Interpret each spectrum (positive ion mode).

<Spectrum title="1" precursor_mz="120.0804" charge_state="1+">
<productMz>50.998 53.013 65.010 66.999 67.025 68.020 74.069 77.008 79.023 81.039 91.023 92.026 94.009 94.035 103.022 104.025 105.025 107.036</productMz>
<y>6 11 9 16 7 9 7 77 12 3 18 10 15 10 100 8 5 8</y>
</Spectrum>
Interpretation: Tentative composition C8H10N+. Much of the strong signal is not assigned to this ion. RT 92 s.

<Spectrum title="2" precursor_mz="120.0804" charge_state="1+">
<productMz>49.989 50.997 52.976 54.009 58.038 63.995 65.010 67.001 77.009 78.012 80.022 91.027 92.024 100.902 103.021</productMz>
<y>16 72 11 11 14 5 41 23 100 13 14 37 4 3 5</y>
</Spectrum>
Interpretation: Tentative composition C8H10N+. A better scan would help confirm this. Much of the strong signal is not assigned to this ion. RT 92 s.

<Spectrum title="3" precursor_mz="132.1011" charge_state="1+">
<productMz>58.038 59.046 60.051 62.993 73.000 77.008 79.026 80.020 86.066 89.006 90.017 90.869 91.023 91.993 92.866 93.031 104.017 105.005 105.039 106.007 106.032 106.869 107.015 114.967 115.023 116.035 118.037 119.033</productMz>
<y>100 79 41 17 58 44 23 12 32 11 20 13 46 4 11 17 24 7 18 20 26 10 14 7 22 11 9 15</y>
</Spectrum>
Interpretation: Composition C6H14NO2+; not identified further. Much of the strong signal is not assigned to this ion. RT 92 s.

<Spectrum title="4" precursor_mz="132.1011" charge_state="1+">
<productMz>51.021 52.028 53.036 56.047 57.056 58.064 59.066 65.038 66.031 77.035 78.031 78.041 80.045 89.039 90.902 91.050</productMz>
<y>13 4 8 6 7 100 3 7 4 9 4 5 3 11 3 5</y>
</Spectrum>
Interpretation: Composition C6H14NO2+; not identified further. A better scan would help confirm this. RT 95 s.
Annotated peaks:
  51.021 C4H3+ loss of C2H11NO2
  58.064 C3H8N+ loss of C3H6O2
  65.038 C5H5+ loss of CH9NO2

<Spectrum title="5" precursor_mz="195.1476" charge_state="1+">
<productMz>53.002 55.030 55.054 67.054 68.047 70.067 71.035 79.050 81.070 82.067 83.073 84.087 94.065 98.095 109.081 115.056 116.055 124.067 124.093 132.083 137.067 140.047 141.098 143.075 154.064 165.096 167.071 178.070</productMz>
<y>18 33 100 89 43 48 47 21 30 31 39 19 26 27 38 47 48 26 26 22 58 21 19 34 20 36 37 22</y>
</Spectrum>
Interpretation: Tentative composition C11H19N2O+. A better scan would help confirm this. Much of the strong signal is not assigned to this ion. RT 96 s.

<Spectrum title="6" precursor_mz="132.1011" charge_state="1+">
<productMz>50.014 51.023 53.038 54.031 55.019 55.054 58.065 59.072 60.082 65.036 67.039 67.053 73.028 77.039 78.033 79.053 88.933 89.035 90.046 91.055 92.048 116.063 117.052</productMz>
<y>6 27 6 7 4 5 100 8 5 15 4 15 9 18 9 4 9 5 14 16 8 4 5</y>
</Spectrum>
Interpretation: Likely formula C6H13NO2 ([M+H]+, ion C6H14NO2+). RT 96 s.
Annotated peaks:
  51.023 C4H3+ loss of C2H11NO2
  53.038 C4H5+ loss of C2H9NO2
  55.019 C3H3O+ loss of C3H11NO
  55.054 C4H7+ loss of C2H7NO2
  58.065 C3H8N+ loss of C3H6O2
  60.082 C3H10N+ loss of C3H4O2
  67.053 C5H7+ loss of CH7NO2
  73.028 C3H5O2+ loss of C3H9N

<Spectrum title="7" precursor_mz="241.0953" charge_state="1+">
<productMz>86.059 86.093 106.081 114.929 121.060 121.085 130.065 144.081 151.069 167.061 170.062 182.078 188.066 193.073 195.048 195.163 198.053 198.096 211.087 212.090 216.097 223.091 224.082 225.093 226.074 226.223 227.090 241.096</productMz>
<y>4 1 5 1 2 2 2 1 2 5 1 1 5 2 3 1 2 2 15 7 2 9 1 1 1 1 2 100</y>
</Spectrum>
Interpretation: Tentative composition C14H13N2O2+. A better scan would help confirm this. RT 98 s.

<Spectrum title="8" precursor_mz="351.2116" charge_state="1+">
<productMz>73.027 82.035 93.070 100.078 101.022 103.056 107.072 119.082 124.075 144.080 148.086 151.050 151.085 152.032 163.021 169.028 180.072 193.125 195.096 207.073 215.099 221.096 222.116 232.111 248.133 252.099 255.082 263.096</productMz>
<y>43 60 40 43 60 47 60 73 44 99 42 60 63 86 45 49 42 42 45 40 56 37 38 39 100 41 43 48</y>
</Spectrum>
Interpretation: By mass alone: 93.070 C7H9+, 73.027 C3H5O2+. No formula scored well. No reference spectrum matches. RT 99 s.

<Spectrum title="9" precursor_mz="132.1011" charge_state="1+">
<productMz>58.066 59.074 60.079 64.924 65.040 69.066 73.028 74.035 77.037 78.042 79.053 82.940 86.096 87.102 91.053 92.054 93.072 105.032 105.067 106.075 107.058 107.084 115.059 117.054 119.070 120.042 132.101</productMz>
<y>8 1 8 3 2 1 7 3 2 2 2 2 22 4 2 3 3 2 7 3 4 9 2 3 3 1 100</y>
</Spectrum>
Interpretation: Likely formula C6H13NO2 ([M+H]+, ion C6H14NO2+). RT 99 s.

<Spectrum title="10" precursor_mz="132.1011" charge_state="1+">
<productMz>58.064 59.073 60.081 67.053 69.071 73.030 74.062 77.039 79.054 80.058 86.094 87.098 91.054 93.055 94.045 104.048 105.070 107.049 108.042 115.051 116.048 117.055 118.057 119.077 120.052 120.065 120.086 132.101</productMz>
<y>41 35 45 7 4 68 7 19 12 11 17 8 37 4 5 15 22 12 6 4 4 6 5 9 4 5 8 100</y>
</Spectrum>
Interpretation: Composition C6H14NO2+; not identified further. A better scan would help confirm this. RT 99 s.

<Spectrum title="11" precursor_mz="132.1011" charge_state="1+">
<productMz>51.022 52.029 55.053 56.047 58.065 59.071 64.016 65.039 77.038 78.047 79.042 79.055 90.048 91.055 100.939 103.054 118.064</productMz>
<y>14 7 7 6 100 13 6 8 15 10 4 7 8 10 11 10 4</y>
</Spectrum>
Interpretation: Likely formula C6H13NO2 ([M+H]+, ion C6H14NO2+). RT 99 s.
Annotated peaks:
  51.022 C4H3+ loss of C2H11NO2
  55.053 C4H7+ loss of C2H7NO2
  58.065 C3H8N+ loss of C3H6O2
  65.039 C5H5+ loss of CH9NO2
  79.055 C6H7+ loss of 2 H2O + NH3
Chance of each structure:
  Alanine betaine, CC(C(=O)[O-])[N+](C)(C)C as [M+H]+ (0.28)
  (2-methoxy-2-oxoethyl)-trimethylazanium, COC(=O)C[N+](C)(C)C as [M]+ (0.07)
  Beta-alanine betaine, C[N+](C)(C)CCC(=O)[O-] as [M+H]+ (0.04)
  (3-hydroxy-2-oxopropyl)-trimethylazanium, C[N+](C)(C)CC(=O)CO as [M]+ (0.04)
  none of these (0.57)

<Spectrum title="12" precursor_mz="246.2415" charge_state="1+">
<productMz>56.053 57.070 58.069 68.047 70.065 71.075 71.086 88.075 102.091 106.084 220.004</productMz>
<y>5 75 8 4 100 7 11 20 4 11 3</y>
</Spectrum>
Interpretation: Composition C14H32NO2+; not identified further. A better scan would help confirm this. RT 100 s.
Annotated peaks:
  57.070 C4H9+
  70.065 C4H8N+
  71.086 C5H11+
  88.075 C4H10NO+
Chance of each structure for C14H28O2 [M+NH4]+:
  Ethyl dodecanoate, CCCCCCCCCCCC(=O)OCC (0.30)
  Hexyl octanoate, CCCCCCCC(=O)OCCCCCC (0.07)
  Heptyl heptanoate, CCCCCCCOC(=O)CCCCCC (0.03)
  none of these (0.60)

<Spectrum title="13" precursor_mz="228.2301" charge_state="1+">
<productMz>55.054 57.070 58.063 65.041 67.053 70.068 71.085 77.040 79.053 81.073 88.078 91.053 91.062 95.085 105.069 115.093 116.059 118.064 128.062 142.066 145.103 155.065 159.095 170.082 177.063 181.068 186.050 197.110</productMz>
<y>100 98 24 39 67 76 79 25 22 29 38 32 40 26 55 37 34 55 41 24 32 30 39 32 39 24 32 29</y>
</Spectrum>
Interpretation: Tentative composition C14H30NO+. A better scan would help confirm this. Much of the strong signal is not assigned to this ion. RT 101 s.

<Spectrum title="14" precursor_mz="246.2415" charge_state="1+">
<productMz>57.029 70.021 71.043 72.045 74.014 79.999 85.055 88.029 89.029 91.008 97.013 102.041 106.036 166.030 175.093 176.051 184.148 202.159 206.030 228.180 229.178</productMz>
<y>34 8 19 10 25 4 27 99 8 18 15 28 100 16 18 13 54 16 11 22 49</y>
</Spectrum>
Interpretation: Tentative composition C14H32NO2+. A better scan would help confirm this. Much of the strong signal is not assigned to this ion. RT 102 s.

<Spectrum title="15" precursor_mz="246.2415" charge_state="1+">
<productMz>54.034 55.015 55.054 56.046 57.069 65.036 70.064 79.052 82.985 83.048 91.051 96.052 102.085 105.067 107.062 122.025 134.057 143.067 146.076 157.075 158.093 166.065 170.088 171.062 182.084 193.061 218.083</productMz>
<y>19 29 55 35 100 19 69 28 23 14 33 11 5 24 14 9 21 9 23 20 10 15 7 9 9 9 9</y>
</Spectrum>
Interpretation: Tentative composition C14H32NO2+. RT 103 s.
Annotated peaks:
  54.034 C3H4N+
  55.054 C4H7+
  57.069 C4H9+
  70.064 C4H8N+
  79.052 C6H7+
  83.048 C5H7O+
Chance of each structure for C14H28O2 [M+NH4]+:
  Ethyl dodecanoate, CCCCCCCCCCCC(=O)OCC (0.30)
  Hexyl octanoate, CCCCCCCC(=O)OCCCCCC (0.08)
  Heptyl heptanoate, CCCCCCCOC(=O)CCCCCC (0.03)
  hexyl 6-methylheptanoate, CCCCCCOC(=O)CCCCC(C)C (0.03)
  none of these (0.56)

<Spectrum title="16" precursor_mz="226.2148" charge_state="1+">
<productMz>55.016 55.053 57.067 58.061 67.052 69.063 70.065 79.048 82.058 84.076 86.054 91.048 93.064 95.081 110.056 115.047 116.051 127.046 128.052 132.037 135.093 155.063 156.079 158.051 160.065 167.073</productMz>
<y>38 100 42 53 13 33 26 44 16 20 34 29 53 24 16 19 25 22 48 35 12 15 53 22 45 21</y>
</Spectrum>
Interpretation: Tentative composition C14H28NO+. Much of the strong signal is not assigned to this ion. RT 105 s.

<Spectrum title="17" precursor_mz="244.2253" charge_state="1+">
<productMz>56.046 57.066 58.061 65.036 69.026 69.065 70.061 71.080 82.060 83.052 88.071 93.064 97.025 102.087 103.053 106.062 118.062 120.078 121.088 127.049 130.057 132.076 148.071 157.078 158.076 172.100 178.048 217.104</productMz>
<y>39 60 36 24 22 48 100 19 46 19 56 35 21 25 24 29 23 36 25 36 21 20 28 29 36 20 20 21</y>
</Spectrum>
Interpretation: Tentative composition C14H30NO2+. Much of the strong signal is not assigned to this ion. RT 105 s.

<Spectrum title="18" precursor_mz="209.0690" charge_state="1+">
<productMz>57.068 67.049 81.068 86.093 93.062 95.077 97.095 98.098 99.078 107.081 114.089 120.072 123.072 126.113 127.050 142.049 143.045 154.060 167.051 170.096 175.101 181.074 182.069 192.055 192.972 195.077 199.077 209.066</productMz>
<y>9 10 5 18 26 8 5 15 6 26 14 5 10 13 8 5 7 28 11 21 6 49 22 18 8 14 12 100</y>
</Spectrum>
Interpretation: Losses from the precursor: CO to 181.074. By mass alone: 57.068 C4H9+. No formula scored well. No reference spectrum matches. RT 105 s.

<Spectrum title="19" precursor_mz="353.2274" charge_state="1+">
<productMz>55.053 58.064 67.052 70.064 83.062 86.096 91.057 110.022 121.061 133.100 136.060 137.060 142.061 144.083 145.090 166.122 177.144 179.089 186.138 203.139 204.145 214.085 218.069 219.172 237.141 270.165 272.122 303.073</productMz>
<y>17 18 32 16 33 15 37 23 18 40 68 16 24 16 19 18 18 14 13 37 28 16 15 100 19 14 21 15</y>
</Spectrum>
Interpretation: By mass alone: 86.096 C5H12N+, 70.064 C4H8N+, 58.064 C3H8N+, 55.053 C4H7+. No formula scored well. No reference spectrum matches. RT 107 s.

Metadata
Sample origin: Antarctic bacteria
MS platform: Agilent QTOF
Treatment: sodium nitroprusside (SNP)
Medium: YEME
Dataset: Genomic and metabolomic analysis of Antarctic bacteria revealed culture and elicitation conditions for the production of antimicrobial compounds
Tags: Metabolome, Antarctic, Bacteria
